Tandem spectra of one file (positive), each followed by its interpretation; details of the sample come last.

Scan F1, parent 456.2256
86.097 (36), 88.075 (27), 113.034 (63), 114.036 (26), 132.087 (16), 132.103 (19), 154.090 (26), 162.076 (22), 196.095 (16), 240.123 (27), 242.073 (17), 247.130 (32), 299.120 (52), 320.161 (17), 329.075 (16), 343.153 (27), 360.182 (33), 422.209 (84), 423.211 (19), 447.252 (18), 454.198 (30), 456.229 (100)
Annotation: Small ions: 88.075 C4H10NO+, 86.097 C5H12N+. tR 0.6 min.

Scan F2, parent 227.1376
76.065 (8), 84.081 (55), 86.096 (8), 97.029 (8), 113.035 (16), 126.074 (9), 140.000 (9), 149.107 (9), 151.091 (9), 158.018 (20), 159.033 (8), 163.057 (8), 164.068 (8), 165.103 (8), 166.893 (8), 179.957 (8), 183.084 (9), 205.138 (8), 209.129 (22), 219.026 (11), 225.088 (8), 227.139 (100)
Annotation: Best ion formula, uncertain: C11H19N2O3+. This scan alone may not settle the call. tR 0.7 min.

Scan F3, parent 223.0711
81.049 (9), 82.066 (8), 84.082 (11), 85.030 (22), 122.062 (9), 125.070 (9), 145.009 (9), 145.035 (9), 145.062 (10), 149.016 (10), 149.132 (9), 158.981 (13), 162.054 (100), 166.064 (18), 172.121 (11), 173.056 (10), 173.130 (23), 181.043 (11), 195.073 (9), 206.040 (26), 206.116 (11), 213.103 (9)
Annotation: Best ion formula, uncertain: C10H11N2O4+. tR 0.9 min.

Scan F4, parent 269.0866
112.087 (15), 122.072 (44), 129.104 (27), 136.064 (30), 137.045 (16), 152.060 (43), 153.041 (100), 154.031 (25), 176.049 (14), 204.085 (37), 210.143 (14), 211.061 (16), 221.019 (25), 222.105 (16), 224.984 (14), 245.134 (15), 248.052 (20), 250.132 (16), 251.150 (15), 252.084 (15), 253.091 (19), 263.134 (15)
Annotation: Mass differences fit C5H8O4 to 137.045. tR 1.5 min.

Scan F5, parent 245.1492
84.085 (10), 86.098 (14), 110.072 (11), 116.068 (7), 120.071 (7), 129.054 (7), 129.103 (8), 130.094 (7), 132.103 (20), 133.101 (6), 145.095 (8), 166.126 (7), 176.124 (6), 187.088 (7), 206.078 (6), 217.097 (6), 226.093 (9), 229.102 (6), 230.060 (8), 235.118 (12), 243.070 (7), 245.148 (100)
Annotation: Best ion formula, uncertain: C11H21N2O4+. tR 1.7 min.

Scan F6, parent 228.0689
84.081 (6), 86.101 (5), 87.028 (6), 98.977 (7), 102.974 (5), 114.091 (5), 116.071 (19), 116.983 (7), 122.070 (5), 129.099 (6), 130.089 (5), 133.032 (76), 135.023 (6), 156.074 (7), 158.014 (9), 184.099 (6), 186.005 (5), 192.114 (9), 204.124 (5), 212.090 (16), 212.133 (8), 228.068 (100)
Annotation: Best ion formula, uncertain: C10H14NO3S+. The call may need more than this one scan. tR 1.8 min.
Annotated peaks: m/z 84.081 C5H10N+; m/z 114.091 C6H12NO+; m/z 116.071 C5H10NO2+; m/z 133.032 C5H9O2S+; m/z 228.068 C10H14NO3S+ precursor
Candidates for C10H14NO3S [M]+, with the chance of each: CSCCC(C(=O)O)[n+]1cccc(O)c1 (in silico) (0.11); other (0.89)

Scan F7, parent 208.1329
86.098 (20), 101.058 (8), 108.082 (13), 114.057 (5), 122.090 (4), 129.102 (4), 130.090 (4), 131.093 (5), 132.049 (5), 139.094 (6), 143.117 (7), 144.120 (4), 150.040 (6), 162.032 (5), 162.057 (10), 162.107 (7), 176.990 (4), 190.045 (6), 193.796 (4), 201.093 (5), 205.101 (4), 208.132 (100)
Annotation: Best ion formula, uncertain: C12H18NO2+. tR 1.8 min.

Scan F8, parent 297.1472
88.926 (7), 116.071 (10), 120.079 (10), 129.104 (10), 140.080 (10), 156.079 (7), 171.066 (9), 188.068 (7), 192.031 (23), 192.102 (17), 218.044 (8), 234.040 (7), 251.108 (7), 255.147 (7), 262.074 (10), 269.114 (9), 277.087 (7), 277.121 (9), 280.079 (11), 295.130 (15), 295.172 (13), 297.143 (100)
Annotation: Small ions: 116.071 C5H10NO2+. tR 1.8 min.

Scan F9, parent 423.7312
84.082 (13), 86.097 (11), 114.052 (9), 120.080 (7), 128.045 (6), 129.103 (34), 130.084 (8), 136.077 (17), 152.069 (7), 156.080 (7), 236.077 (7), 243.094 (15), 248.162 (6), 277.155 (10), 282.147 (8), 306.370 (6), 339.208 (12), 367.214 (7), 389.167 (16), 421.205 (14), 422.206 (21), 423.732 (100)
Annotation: Small ions: 156.080 C11H10N+, 120.080 C8H10N+, 84.082 C5H10N+. tR 2.1 min.

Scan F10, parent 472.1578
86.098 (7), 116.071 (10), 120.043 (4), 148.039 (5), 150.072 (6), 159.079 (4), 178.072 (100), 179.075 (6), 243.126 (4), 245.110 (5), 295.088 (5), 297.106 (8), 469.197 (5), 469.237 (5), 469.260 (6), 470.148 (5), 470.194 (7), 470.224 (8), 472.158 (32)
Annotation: Best ion formula, uncertain: C20H22N7O7+. Class: Carboxylic acids and derivatives. tR 2.1 min.
Annotated peaks: m/z 116.071 C5H10NO2+; m/z 120.043 C7H6NO+; m/z 148.039 C8H6NO2+; m/z 472.158 C20H22N7O7+ precursor
Candidates for C20H21N7O7 [M+H]+, with the chance of each: 10-Formyldihydrofolate, Nc1nc2c(c(=O)[nH]1)N=C(CN(C=O)c1ccc(C(=O)NC(CCC(=O)O)C(=O)O)cc1)CN2 (0.47); other (0.53)

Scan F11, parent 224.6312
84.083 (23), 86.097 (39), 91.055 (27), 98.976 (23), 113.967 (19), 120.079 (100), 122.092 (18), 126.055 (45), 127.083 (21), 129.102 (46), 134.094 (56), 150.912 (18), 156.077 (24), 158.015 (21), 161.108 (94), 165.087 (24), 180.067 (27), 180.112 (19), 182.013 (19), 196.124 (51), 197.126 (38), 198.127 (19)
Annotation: Not annotated. tR 2.1 min.

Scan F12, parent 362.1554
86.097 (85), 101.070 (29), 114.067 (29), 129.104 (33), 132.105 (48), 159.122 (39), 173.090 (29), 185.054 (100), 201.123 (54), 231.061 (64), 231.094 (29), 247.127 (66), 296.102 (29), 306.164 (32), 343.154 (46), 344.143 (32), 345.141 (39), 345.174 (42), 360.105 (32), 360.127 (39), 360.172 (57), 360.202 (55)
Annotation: Small ions: 101.070 C4H9N2O+, 86.097 C5H12N+. tR 2.1 min.

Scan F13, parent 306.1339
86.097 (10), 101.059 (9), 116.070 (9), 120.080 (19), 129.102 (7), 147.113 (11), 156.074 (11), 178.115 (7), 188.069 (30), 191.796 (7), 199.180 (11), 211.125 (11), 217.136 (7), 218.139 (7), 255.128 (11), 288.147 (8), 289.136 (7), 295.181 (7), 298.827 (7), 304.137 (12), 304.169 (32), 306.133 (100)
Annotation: Small ions: 120.080 C8H10N+, 116.070 C5H10NO2+, 86.097 C5H12N+. tR 2.1 min.

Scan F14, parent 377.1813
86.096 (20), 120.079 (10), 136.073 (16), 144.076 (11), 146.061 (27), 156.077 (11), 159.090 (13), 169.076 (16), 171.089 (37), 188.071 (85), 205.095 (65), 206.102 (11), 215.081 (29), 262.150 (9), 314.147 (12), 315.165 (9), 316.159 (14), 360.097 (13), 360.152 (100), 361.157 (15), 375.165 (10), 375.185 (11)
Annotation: C18H25N4O5+; most likely C18H24N4O5 as [M+H]+. No structure assigned. tR 2.2 min.
Annotated peaks: m/z 86.096 C5H12N+; m/z 144.076 C5H10N3O2+; m/z 156.077 C6H10N3O2+; m/z 169.076 C11H9N2+; m/z 188.071 C11H10NO2+; m/z 215.081 C12H11N2O2+; m/z 314.147 C17H20N3O3+

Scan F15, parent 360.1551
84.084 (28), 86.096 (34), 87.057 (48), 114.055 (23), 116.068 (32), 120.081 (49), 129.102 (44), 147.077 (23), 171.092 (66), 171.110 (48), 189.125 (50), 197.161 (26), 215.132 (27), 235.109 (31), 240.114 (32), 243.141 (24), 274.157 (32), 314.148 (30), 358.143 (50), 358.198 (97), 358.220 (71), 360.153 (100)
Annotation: Best ion formula, uncertain: C18H22N3O5+. This ion alone may not settle the call. tR 2.2 min.

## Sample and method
Sample origin: Mus musculus
Mass spectrometer: maXis
Study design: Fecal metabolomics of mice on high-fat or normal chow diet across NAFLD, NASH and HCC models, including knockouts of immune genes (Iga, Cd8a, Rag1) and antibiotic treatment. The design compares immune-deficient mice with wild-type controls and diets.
Sample metadata: strain: C57Bl/6; time: 6 months; genotype: wild type; material: feces; antibiotics: none; extract: ethanol-water (9:1); treatment: normal chow diet; method: reverse phase C18, ESI positive, maXis Impact HD
Study: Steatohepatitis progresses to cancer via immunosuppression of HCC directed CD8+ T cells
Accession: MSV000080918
